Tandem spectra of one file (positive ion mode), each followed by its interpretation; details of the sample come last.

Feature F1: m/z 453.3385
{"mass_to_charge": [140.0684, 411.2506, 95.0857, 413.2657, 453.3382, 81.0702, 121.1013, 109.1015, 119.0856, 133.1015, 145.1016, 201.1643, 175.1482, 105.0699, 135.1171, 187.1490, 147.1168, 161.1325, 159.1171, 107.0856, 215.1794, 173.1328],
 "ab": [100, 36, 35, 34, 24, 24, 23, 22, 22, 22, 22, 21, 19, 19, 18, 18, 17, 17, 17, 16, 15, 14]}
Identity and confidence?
Tentative composition C30H45O3+. This scan alone may not settle the call. Confidence 0.85. RT = 4.8 min.
Peaks:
  81.0702 = C6H9+
  95.0857 = C7H11+
  105.0699 = C8H9+
  107.0856 = C8H11+
  109.1015 = C8H13+
  119.0856 = C9H11+
  121.1013 = C9H13+
  133.1015 = C10H13+
  135.1171 = C10H15+
  145.1016 = C11H13+
  147.1168 = C11H15+
  159.1171 = C12H15+
  161.1325 = C12H17+
  173.1328 = C13H17+
  175.1482 = C13H19+
  187.1490 = C14H19+
  201.1643 = C15H21+
  215.1794 = C16H23+
  453.3382 = C30H45O3+ (precursor)

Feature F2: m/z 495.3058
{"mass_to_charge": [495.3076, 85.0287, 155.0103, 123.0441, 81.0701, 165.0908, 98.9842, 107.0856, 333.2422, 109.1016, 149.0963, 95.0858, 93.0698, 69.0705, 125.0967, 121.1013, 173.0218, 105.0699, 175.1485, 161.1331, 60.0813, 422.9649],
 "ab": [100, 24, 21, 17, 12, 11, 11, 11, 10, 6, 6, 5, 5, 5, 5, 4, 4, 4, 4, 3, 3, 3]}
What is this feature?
C29H44NaO5+; most likely C29H44O5 as [M+Na]+. No structure assigned. Another ion of the same compound would help confirm this. Confidence 0.75. RT = 4.6 min.
Peaks:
  69.0705 = C5H9+
  81.0701 = C6H9+
  85.0287 = C4H5O2+
  93.0698 = C7H9+
  95.0858 = C7H11+
  105.0699 = C8H9+
  107.0856 = C8H11+
  109.1016 = C8H13+
  121.1013 = C9H13+
  123.0441 = C7H7O2+
  125.0967 = C8H13O+
  149.0963 = C10H13O+
  161.1331 = C12H17+
  165.0908 = C10H13O2+
  173.0218 = C8H6NaO3+
  175.1485 = C13H19+
  495.3076 = C29H44NaO5+ (precursor)

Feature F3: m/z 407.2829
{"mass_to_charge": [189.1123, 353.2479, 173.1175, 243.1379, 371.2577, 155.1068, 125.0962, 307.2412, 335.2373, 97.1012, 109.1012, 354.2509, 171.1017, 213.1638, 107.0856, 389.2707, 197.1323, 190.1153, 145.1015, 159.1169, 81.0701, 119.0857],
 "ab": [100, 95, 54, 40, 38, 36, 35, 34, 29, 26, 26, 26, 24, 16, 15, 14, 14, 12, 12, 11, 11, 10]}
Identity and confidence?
Small ions: 159.1169 C12H15+, 145.1015 C11H13+, 119.0857 C9H11+, 109.1012 C8H13+, 107.0856 C8H11+, 97.1012 C7H13+, 81.0701 C6H9+. RT = 4.0 min

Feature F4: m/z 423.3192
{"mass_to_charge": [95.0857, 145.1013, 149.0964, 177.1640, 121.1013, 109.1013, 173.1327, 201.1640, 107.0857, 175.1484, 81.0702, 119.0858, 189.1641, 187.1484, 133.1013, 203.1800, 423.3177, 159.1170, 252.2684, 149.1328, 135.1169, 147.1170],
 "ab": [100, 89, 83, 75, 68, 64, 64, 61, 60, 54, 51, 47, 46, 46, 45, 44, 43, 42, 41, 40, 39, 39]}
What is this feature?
Tentative composition C24H43N2O4+. This scan alone may not settle the call. Confidence 0.53. RT = 5.1 min.
Peaks:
  81.0702 = C6H9+
  95.0857 = C7H11+
  107.0857 = C8H11+
  109.1013 = C8H13+
  119.0858 = C9H11+
  121.1013 = C9H13+
  133.1013 = C10H13+
  135.1169 = C10H15+
  145.1013 = C11H13+
  147.1170 = C11H15+
  149.0964 = C10H13O+
  149.1328 = C11H17+
  159.1170 = C12H15+
  173.1327 = C13H17+
  175.1484 = C13H19+
  177.1640 = C13H21+
  187.1484 = C14H19+
  189.1641 = C14H21+
  201.1640 = C15H21+
  203.1800 = C15H23+
  252.2684 = C17H34N+
  423.3177 = C24H43N2O4+ (precursor)

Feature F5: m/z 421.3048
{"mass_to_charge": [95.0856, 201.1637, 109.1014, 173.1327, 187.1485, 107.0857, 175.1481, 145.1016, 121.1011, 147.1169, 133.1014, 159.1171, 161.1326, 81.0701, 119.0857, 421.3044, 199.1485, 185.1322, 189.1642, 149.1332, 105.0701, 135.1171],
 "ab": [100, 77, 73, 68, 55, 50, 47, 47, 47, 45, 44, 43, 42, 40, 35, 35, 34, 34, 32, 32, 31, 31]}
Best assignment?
Tentative composition C24H41N2O4+. This scan alone may not settle the call. Confidence 0.71. RT = 4.4 min.
Peaks:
  81.0701 = C6H9+
  95.0856 = C7H11+
  105.0701 = C8H9+
  107.0857 = C8H11+
  109.1014 = C8H13+
  119.0857 = C9H11+
  121.1011 = C9H13+
  133.1014 = C10H13+
  135.1171 = C10H15+
  145.1016 = C11H13+
  147.1169 = C11H15+
  149.1332 = C11H17+
  159.1171 = C12H15+
  161.1326 = C12H17+
  173.1327 = C13H17+
  175.1481 = C13H19+
  185.1322 = C14H17+
  187.1485 = C14H19+
  189.1642 = C14H21+
  199.1485 = C15H19+
  201.1637 = C15H21+
  421.3044 = C24H41N2O4+ (precursor)

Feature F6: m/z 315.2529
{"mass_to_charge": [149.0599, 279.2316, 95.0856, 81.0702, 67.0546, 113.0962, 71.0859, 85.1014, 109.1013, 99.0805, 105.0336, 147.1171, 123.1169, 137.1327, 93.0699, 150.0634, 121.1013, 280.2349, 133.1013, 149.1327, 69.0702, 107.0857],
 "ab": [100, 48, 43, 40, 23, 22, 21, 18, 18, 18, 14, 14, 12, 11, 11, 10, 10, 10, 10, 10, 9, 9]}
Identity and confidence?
C18H35O4+; most likely C18H34O4 as [M+H]+. No structure assigned. Class: Fatty Acyls. Confidence 0.75. RT = 4.9 min.
Peaks:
  67.0546 = C5H7+
  69.0702 = C5H9+
  71.0859 = C5H11+
  81.0702 = C6H9+
  85.1014 = C6H13+
  93.0699 = C7H9+
  95.0856 = C7H11+
  99.0805 = C6H11O+
  105.0336 = C7H5O+
  107.0857 = C8H11+
  109.1013 = C8H13+
  113.0962 = C7H13O+
  121.1013 = C9H13+
  123.1169 = C9H15+
  133.1013 = C10H13+
  137.1327 = C10H17+
  147.1171 = C11H15+
  149.1327 = C11H17+
  279.2316 = C18H31O2+ (2 H2O lost)

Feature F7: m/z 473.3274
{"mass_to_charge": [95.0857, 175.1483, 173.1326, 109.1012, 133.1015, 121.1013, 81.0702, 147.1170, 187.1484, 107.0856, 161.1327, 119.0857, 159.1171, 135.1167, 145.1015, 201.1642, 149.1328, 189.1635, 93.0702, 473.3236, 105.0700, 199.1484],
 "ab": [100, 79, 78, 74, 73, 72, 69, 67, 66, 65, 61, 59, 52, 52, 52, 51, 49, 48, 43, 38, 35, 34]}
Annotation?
C29H45O5+; most likely C29H44O5 as [M+H]+. No structure assigned. Confidence 0.83. RT = 4.1 min.
Peaks:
  81.0702 = C6H9+
  93.0702 = C7H9+
  95.0857 = C7H11+
  105.0700 = C8H9+
  107.0856 = C8H11+
  109.1012 = C8H13+
  119.0857 = C9H11+
  121.1013 = C9H13+
  133.1015 = C10H13+
  135.1167 = C10H15+
  145.1015 = C11H13+
  147.1170 = C11H15+
  149.1328 = C11H17+
  159.1171 = C12H15+
  161.1327 = C12H17+
  173.1326 = C13H17+
  175.1483 = C13H19+
  187.1484 = C14H19+
  189.1635 = C14H21+
  199.1484 = C15H19+
  201.1642 = C15H21+
  473.3236 = C29H45O5+ (precursor)

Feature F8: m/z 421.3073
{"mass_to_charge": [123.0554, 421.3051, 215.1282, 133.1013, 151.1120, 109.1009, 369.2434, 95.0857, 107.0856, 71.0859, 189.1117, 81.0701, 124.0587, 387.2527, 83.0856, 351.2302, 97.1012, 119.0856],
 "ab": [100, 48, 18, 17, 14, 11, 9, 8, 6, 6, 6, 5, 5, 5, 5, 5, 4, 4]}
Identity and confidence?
Tentative composition C24H41N2O4+. Confidence 0.54. RT = 4.1 min.
Peaks:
  71.0859 = C5H11+
  81.0701 = C6H9+
  83.0856 = C6H11+
  95.0857 = C7H11+
  97.1012 = C7H13+
  107.0856 = C8H11+
  109.1009 = C8H13+
  119.0856 = C9H11+
  123.0554 = C6H7N2O+
  133.1013 = C10H13+
  151.1120 = C10H15O+
  189.1117 = C9H17O4+
  215.1282 = C11H19O4+
  351.2302 = C19H31N2O4+ (C5H10 lost)
  421.3051 = C24H41N2O4+ (precursor)

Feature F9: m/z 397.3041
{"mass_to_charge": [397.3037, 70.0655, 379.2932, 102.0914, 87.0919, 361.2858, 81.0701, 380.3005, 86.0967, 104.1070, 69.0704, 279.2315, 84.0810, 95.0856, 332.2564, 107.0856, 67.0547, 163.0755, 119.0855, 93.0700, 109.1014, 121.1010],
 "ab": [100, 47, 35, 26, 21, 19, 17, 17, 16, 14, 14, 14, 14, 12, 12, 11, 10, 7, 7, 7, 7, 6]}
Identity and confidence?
Losses from the precursor: H2O to 379.2932. Small ions: 121.1010 C9H13+, 119.0855 C9H11+, 109.1014 C8H13+, 107.0856 C8H11+, 104.1070 C5H14NO+, 95.0856 C7H11+, 93.0700 C7H9+, 87.0919 C4H11N2+, 86.0967 C5H12N+, 84.0810 C5H10N+, 81.0701 C6H9+, 70.0655 C4H8N+, 69.0704 C5H9+, 67.0547 C5H7+. Commonly read as 104.1070 (choline), 86.0967 (leucine or isoleucine immonium), 84.0810 (lysine or pipecolate immonium), though other structures fit. RT = 4.1 min

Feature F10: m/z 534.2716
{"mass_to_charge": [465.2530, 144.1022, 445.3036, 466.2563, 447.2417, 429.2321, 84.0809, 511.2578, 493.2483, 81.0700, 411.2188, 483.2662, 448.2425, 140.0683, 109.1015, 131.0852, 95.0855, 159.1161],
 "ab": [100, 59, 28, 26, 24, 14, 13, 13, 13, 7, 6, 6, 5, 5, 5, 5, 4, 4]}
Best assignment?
Small ions: 84.0809 C5H10N+, 81.0700 C6H9+. RT = 4.1 min

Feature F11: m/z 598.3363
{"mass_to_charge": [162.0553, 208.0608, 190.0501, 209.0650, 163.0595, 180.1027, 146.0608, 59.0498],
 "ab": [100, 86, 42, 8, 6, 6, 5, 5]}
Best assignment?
Candidate ion formulas, none certain: C27H53NO11P+ 0.45; C32H49NNaO8+ 0.31; C34H48NO8+ 0.23. RT = 4.6 min

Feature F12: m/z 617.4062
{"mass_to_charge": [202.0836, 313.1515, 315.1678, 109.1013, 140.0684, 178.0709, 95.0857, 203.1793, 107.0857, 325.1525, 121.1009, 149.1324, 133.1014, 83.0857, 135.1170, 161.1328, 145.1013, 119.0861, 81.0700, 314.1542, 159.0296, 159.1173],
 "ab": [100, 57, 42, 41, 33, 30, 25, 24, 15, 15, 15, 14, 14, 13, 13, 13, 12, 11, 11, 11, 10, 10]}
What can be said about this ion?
Composition C36H57O8+; not identified further. This scan alone may not settle the call. Confidence 0.96. RT = 4.5 min.
Chance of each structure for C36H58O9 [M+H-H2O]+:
  soyasapogenol B 3-O-beta-glucuronide, CC1(C)CC(O)C2(C)CCC3(C)C(=CCC4C5(C)CCC(OC6OC(C(=O)O)C(O)C(O)C6O)C(C)(CO)C5CCC43C)C2C1 (0.20)
  none of these (0.80)
Peaks:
  81.0700 = C6H9+
  83.0857 = C6H11+
  95.0857 = C7H11+
  107.0857 = C8H11+
  109.1013 = C8H13+
  119.0861 = C9H11+
  121.1009 = C9H13+
  133.1014 = C10H13+
  135.1170 = C10H15+
  145.1013 = C11H13+
  149.1324 = C11H17+
  159.0296 = C6H7O5+
  159.1173 = C12H15+
  161.1328 = C12H17+
  203.1793 = C15H23+

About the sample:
Organism: Mus musculus
Mass spectrometer: Q Exactive
Study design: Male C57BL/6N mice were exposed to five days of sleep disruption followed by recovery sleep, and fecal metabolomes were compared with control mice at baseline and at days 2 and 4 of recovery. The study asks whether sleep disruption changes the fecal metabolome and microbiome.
Run details: strain: C57BL/6N; method: C18 UHPLC, Q Exactive, positive mode; material: feces
Title: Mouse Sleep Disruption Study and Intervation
Tags: Sleep Disruption
